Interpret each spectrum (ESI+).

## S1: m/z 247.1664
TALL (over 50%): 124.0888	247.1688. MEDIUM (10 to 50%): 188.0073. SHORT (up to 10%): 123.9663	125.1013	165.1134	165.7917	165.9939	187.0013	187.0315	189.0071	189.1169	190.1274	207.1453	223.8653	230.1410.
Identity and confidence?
The ion at 124.0888 would be the monomer if this is a proton-bound dimer. Candidate ion formulas, none certain: C11H23N2O4+ (36% of fragment height). Retention 596 s.

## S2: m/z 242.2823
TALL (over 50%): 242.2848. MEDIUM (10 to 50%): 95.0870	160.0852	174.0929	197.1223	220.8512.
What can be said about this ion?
The ion is C16H36N+. A better scan would help confirm this. Retention 595 s.

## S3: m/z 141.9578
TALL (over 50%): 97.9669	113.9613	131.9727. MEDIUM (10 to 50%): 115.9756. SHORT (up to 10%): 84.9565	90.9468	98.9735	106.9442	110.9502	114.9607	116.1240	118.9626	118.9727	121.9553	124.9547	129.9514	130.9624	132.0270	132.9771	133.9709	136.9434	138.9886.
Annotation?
Reads as inorganic or metal-containing ion. Confidence 0.80. Retention 601 s.

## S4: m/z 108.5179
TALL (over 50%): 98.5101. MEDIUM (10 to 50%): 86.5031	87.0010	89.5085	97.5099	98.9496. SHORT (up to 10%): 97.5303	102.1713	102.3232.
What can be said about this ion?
Reads as inorganic or metal-containing ion. A better scan would help confirm this. Confidence 0.73. Retention 600 s.

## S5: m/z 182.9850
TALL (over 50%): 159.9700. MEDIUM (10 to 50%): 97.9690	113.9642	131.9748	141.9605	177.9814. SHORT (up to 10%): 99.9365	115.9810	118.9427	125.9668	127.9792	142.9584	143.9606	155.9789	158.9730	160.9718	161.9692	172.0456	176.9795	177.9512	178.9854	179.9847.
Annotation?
Reads as inorganic or metal-containing ion. Confidence 0.80. Retention 600 s.

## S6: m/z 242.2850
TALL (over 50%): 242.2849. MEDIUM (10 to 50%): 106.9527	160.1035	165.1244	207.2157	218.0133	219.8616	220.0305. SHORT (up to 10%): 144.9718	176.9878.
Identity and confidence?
Tentative composition C16H36N+. A better scan would help confirm this. Retention 597 s.

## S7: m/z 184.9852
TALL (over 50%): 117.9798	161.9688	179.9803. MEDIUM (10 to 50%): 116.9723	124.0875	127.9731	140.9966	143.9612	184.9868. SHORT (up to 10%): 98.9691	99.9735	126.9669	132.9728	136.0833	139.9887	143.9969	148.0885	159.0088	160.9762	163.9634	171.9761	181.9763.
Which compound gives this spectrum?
Reads as inorganic or metal-containing ion. Confidence 0.80. Retention 599 s.

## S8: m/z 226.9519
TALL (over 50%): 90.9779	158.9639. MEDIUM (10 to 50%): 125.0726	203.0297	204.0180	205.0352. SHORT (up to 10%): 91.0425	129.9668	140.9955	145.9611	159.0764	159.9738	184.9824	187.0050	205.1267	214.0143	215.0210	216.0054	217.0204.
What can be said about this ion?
Reads as salt cluster ion (C3HO4F3Na3+). A better scan would help confirm this. Confidence 0.95. Retention 596 s.

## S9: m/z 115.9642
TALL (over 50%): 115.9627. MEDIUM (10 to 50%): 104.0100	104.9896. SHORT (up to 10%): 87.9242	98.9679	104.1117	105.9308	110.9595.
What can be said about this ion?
Reads as inorganic or metal-containing ion. A better scan would help confirm this. Confidence 0.75. Retention 599 s.

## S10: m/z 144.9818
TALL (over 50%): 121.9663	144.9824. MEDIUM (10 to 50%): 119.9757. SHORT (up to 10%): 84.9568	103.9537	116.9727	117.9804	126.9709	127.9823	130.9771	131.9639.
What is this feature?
Tentative composition C5H2N2NaS+. A better scan would help confirm this. Retention 600 s.

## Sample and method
MS platform: maXis
Sample metadata: run type: blank
Dataset: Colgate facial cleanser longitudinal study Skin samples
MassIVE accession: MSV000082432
